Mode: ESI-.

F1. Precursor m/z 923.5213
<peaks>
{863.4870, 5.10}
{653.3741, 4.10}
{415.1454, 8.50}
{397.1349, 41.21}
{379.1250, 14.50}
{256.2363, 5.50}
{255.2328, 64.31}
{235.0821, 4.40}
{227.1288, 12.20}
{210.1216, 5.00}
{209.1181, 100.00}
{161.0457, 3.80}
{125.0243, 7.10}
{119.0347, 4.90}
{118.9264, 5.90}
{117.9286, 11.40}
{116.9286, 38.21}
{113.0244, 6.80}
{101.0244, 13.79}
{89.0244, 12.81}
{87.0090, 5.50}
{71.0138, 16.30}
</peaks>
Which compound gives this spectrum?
Fragments with one fitting formula: 125.0243 C6H5O3-, 113.0244 C5H5O3-, 101.0244 C4H5O3-, 89.0244 C3H5O3-, 87.0090 C3H3O3-, 71.0138 C3H3O2-. Formula: undetermined. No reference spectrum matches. Collision energy 27.5.

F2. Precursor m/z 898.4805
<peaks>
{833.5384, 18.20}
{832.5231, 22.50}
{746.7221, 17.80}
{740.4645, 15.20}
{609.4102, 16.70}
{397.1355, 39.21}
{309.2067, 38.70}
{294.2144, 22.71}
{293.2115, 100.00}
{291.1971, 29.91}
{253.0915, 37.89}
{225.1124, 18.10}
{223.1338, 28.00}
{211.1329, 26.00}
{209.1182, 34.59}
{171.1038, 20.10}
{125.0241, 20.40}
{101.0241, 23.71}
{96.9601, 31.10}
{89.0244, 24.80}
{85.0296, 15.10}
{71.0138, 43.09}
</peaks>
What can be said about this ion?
Best ion formula, uncertain: C45H72NO17-. Collision energy 27.5.

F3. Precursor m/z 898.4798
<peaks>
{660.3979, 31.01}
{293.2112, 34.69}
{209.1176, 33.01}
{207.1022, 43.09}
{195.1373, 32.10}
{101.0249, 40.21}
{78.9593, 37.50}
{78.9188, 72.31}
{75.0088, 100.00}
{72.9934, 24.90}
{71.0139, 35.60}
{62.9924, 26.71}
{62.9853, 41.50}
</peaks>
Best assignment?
Fragments with one fitting formula: 101.0249 C4H5O3-, 75.0088 C2H3O3-, 72.9934 C2HO3-, 71.0139 C3H3O2-. Formula: undetermined. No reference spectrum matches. Collision energy 27.5.

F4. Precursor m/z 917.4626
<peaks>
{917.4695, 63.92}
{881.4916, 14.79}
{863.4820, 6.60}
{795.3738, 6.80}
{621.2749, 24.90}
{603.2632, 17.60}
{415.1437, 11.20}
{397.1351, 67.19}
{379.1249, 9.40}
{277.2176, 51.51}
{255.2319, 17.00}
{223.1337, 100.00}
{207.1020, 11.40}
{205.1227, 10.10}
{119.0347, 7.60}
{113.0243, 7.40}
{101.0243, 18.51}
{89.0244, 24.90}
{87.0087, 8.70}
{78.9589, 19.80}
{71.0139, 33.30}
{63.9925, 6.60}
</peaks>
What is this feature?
Fragments with one fitting formula: 113.0243 C5H5O3-, 101.0243 C4H5O3-, 89.0244 C3H5O3-, 87.0087 C3H3O3-, 71.0139 C3H3O2-. Often a marker: 89.0244 (lactate); isomers are possible. Formula: undetermined. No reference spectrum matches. Collision energy 27.5.

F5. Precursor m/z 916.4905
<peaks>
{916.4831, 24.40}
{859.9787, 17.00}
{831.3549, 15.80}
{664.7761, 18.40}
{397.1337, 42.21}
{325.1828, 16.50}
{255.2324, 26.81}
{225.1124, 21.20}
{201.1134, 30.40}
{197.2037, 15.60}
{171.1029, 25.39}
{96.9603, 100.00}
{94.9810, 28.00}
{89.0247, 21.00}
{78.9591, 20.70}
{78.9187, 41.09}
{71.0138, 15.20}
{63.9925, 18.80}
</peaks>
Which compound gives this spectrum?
Fragments with one fitting formula: 171.1029 C9H15O3-, 89.0247 C3H5O3-, 71.0138 C3H3O2-. Often a marker: 89.0247 (lactate); isomers are possible. Formula: undetermined. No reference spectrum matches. Collision energy 27.5.

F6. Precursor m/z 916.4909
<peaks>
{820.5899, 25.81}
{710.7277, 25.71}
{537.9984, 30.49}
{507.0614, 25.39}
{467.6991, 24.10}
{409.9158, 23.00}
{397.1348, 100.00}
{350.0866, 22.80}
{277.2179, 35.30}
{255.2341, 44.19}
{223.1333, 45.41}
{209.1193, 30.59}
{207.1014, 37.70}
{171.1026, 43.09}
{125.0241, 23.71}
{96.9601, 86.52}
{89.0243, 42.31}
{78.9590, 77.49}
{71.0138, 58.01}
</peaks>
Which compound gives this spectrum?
Fragments with one fitting formula: 171.1026 C9H15O3-, 125.0241 C6H5O3-, 89.0243 C3H5O3-, 71.0138 C3H3O2-. Often a marker: 89.0243 (lactate); isomers are possible. Formula: undetermined. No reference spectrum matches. Collision energy 27.5.

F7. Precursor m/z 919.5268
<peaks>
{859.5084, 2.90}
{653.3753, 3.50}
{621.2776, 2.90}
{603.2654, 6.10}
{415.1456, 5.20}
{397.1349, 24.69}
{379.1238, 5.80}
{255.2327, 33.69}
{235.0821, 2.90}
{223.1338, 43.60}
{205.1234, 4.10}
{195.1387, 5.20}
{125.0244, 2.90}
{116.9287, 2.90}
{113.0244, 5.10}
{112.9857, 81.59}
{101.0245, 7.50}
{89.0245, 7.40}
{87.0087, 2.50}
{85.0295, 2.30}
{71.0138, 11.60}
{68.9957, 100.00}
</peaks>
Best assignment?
Fragments with one fitting formula: 113.0244 C5H5O3-, 101.0245 C4H5O3-, 89.0245 C3H5O3-, 71.0138 C3H3O2-. Formula: undetermined. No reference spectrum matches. Collision energy 27.5.

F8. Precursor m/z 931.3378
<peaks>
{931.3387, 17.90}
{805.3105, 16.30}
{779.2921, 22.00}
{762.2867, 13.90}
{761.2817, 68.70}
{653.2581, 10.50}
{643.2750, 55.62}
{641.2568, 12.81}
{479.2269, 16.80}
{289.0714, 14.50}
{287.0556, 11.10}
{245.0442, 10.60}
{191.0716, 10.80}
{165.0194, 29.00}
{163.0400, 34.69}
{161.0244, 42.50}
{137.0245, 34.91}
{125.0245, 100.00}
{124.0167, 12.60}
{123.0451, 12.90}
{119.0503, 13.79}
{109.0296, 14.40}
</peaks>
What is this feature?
Fragments with one fitting formula: 125.0245 C6H5O3-, 123.0451 C7H7O2-, 109.0296 C6H5O2-. Formula: undetermined. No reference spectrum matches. Collision energy 27.5.

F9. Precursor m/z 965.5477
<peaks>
{689.3395, 6.30} C33H53O15-
{671.3285, 2.80}
{415.1458, 12.90} C15H27O13-
{397.1349, 32.20} C15H25O12-
{294.2155, 6.70}
{293.2123, 100.00} C18H29O3-
{292.2005, 6.60}
{291.1966, 80.62} C18H27O3-
{275.2015, 5.40} C18H27O2-
{235.0820, 3.90}
{223.1342, 5.60} C13H19O3-
{195.1390, 12.60} C12H19O2-
{179.0560, 5.00} C6H11O6-
{125.0245, 4.60} C6H5O3-
{119.0348, 3.40}
{113.0244, 6.00} C5H5O3-
{111.0816, 7.80} C7H11O-
{101.0244, 11.40} C4H5O3-
{89.0244, 13.00} C3H5O3-
{87.0087, 3.90}
{85.0296, 3.90}
{71.0138, 17.10} C3H3O2-
</peaks>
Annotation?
Best ion formula, uncertain: C51H81O17-. Estimated probability 0.77. Collision energy 27.5.

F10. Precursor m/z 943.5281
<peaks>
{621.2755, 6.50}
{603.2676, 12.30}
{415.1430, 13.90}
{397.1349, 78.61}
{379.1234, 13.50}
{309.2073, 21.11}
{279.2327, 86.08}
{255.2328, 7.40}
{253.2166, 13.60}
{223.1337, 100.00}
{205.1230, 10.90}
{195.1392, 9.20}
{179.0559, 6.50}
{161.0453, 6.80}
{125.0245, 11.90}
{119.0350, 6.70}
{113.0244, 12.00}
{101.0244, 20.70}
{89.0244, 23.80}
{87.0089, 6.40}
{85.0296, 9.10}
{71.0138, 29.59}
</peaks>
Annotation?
Fragments with one fitting formula: 125.0245 C6H5O3-, 119.0350 C4H7O4-, 113.0244 C5H5O3-, 101.0244 C4H5O3-, 89.0244 C3H5O3-, 87.0089 C3H3O3-, 85.0296 C4H5O2-, 71.0138 C3H3O2-. Often a marker: 89.0244 (lactate); isomers are possible. Formula: undetermined. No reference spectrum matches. Collision energy 27.5.

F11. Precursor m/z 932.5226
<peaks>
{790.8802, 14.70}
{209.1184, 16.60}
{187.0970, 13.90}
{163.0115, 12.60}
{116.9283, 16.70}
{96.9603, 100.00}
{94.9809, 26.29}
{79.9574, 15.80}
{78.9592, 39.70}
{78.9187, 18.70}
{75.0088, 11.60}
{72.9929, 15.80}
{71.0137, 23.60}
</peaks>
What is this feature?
Fragments with one fitting formula: 75.0088 C2H3O3-, 72.9929 C2HO3-, 71.0137 C3H3O2-. Formula: undetermined. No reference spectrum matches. Collision energy 27.5.

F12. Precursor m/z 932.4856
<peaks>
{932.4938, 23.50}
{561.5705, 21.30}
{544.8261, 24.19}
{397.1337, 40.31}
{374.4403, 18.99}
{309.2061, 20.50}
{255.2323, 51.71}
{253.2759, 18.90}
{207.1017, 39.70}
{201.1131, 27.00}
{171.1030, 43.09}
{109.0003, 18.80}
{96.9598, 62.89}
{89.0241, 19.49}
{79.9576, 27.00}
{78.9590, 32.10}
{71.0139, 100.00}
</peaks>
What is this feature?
Fragments with one fitting formula: 171.1030 C9H15O3-, 89.0241 C3H5O3-, 71.0139 C3H3O2-. Often a marker: 89.0241 (lactate); isomers are possible. Formula: undetermined. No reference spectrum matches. Collision energy 27.5.

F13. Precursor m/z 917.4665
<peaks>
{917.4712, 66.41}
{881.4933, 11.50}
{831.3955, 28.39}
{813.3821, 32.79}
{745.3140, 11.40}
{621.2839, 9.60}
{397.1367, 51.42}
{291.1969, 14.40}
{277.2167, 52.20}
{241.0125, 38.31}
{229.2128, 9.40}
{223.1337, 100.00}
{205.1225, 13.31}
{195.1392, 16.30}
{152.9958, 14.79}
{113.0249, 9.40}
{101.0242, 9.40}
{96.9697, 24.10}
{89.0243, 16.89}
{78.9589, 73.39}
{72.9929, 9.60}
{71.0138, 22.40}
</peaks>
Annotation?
Fragments with one fitting formula: 113.0249 C5H5O3-, 101.0242 C4H5O3-, 89.0243 C3H5O3-, 72.9929 C2HO3-, 71.0138 C3H3O2-. Often a marker: 89.0243 (lactate); isomers are possible. Formula: undetermined. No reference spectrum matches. Collision energy 27.5.

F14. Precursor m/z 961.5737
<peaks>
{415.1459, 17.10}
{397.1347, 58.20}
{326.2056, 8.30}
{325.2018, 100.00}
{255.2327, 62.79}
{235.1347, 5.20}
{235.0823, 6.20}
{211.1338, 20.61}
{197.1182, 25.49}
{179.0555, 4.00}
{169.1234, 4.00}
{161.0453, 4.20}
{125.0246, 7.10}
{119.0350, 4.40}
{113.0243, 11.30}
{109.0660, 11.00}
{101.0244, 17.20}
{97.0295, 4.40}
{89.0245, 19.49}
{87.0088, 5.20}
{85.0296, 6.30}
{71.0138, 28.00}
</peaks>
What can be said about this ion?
Fragments with one fitting formula: 125.0246 C6H5O3-, 113.0243 C5H5O3-, 109.0660 C7H9O-, 101.0244 C4H5O3-, 89.0245 C3H5O3-, 87.0088 C3H3O3-, 85.0296 C4H5O2-, 71.0138 C3H3O2-. Often a marker: 89.0245 (lactate); isomers are possible. Formula: undetermined. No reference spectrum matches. Collision energy 27.5.

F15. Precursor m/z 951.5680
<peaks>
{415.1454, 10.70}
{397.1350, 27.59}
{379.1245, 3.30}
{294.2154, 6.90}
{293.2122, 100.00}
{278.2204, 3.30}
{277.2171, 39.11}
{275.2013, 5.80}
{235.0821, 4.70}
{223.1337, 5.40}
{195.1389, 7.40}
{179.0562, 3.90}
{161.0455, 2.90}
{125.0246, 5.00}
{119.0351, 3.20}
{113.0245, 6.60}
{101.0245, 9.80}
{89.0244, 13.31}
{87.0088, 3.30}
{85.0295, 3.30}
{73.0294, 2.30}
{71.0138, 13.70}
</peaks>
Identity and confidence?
Fragments with one fitting formula: 113.0245 C5H5O3-, 101.0245 C4H5O3-, 89.0244 C3H5O3-, 71.0138 C3H3O2-. Formula: undetermined. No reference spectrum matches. Collision energy 27.5.

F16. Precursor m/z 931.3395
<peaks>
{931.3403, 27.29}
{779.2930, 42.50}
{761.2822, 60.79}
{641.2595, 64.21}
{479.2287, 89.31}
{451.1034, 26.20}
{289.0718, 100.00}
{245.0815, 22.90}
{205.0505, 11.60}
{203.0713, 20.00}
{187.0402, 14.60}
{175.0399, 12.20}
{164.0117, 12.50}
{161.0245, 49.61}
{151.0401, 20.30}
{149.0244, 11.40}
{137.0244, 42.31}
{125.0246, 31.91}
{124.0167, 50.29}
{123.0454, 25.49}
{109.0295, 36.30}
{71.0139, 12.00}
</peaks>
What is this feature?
Fragments with one fitting formula: 125.0246 C6H5O3-, 123.0454 C7H7O2-, 109.0295 C6H5O2-, 71.0139 C3H3O2-. Formula: undetermined. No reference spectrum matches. Collision energy 27.5.

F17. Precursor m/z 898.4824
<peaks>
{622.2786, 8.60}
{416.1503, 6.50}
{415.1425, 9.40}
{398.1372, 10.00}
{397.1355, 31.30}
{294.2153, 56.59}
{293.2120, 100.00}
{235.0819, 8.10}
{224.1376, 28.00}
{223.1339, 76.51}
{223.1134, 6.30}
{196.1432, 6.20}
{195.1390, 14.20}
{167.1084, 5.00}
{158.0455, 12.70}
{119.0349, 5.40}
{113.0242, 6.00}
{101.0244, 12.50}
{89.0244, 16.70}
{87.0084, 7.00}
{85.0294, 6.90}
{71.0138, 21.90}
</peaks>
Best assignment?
Fragments with one fitting formula: 113.0242 C5H5O3-, 101.0244 C4H5O3-, 89.0244 C3H5O3-, 87.0084 C3H3O3-, 85.0294 C4H5O2-, 71.0138 C3H3O2-. Often a marker: 89.0244 (lactate); isomers are possible. Formula: undetermined. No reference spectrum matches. Collision energy 27.5.

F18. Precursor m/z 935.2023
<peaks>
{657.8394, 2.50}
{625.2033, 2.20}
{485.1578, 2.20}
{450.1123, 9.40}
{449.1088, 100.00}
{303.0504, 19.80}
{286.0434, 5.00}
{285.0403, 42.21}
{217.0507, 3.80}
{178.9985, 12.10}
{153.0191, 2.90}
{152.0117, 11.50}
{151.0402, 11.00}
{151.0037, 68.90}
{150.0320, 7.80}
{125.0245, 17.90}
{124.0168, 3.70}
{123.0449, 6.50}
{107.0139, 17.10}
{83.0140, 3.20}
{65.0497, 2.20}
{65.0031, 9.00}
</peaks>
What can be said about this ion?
Fragments with one fitting formula: 125.0245 C6H5O3-, 123.0449 C7H7O2-. Formula: undetermined. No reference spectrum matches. Collision energy 27.5.

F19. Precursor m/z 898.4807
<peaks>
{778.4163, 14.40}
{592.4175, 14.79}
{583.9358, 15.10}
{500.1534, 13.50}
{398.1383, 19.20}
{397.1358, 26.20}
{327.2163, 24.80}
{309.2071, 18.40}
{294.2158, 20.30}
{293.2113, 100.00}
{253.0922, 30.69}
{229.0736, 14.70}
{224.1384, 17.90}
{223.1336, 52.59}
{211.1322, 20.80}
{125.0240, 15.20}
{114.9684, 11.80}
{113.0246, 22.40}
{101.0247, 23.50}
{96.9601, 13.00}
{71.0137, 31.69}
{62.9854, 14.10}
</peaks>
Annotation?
Best ion formula, uncertain: C45H72NO17-. Collision energy 27.5.

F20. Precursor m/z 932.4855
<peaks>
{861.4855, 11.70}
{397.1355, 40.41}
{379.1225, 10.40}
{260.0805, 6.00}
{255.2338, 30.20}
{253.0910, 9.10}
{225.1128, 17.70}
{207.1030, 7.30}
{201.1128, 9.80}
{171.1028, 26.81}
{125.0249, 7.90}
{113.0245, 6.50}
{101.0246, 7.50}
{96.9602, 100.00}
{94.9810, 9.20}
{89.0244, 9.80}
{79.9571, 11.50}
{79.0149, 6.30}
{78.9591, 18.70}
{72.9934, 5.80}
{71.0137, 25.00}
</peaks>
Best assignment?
Fragments with one fitting formula: 171.1028 C9H15O3-, 125.0249 C6H5O3-, 113.0245 C5H5O3-, 101.0246 C4H5O3-, 89.0244 C3H5O3-, 72.9934 C2HO3-, 71.0137 C3H3O2-. Formula: undetermined. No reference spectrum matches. Collision energy 27.5.

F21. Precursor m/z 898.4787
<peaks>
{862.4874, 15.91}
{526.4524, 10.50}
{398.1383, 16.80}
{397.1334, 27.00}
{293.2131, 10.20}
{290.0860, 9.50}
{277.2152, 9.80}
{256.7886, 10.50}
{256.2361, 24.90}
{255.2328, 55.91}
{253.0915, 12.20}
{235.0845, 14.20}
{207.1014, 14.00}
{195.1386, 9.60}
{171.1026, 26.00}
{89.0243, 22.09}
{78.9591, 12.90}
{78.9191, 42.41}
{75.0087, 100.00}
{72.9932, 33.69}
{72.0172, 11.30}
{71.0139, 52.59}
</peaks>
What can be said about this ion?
Fragments with one fitting formula: 171.1026 C9H15O3-, 89.0243 C3H5O3-, 75.0087 C2H3O3-, 72.9932 C2HO3-, 71.0139 C3H3O2-. Often a marker: 89.0243 (lactate); isomers are possible. Formula: undetermined. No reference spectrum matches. Collision energy 27.5.

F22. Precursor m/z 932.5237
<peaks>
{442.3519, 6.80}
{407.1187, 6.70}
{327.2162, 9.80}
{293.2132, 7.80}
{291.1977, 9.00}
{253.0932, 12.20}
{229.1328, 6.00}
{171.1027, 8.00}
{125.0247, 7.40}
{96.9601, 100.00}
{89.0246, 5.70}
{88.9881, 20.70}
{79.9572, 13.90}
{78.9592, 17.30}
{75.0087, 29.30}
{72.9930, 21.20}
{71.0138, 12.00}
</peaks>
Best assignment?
Fragments with one fitting formula: 171.1027 C9H15O3-, 125.0247 C6H5O3-, 89.0246 C3H5O3-, 75.0087 C2H3O3-, 72.9930 C2HO3-, 71.0138 C3H3O2-. Formula: undetermined. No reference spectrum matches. Collision energy 27.5.

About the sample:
Study organism: Saraca dives
Acquired on: Q Exactive
Study: Reference metabolome of Saraca dives, several tissues, redundant spectra removed
